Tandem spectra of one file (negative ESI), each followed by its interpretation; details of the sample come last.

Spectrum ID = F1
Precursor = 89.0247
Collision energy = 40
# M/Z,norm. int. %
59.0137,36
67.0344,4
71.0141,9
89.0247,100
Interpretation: Likely formula C3H6O3 ([M-H]-, ion C3H5O3-). (p = 0.77). RT 9.2 min.
Chance of each structure for C3H6O3 [M-H]-: 34% Dihydroxyacetone, O=C(CO)CO; 9% cyclopropane-1,1,2-triol, OC1CC1(O)O; 8% 3-(hydroxymethyl)oxiran-2-ol, OCC1OC1O; 6% Methoxyacetic acid, COCC(=O)O; 43% something else
Annotated peaks: 89.0247 = C3H5O3- precursor; 71.0141 = C3H3O2- (loss of H2O); 59.0137 = C2H3O2- (loss of CH2O)

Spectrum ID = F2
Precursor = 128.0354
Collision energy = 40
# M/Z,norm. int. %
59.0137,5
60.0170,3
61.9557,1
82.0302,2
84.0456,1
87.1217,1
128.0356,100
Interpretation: Ion formula probably C5H6NO3-. (p = 0.67). RT 9.3 min.
Annotated peaks: 128.0356 = C5H6NO3- precursor; 84.0456 = C4H6NO- (loss of CO2); 82.0302 = C4H4NO- (loss of CH2O2); 59.0137 = C2H3O2- (loss of C3H3NO)

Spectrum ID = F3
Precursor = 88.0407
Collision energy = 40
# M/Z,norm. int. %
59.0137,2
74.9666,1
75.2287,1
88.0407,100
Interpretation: Ion formula probably C3H6NO2-. (p = 0.69). RT 9.4 min.
Annotated peaks: 88.0407 = C3H6NO2- precursor; 59.0137 = C2H3O2- (loss of CH3N)

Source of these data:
Sample origin: Mus musculus
Acquired on: Thermo Q Exactive Plus Orbitrap
Study design: Bone marrow-derived macrophages from wild-type and ApoE-knockout mice were profiled by HILIC LC-MS metabolomics to test how ApoE affects mitochondrial and central carbon metabolism. Wild-type cells were also stimulated with IL-4.
Material: bone marrow-derived macrophages
Genotype: ApoE knockout
Treatment: untreated
Sample metadata: chromatography: HILIC; XBridge Amide (100 x 4.6mm, 3.5um)
Study: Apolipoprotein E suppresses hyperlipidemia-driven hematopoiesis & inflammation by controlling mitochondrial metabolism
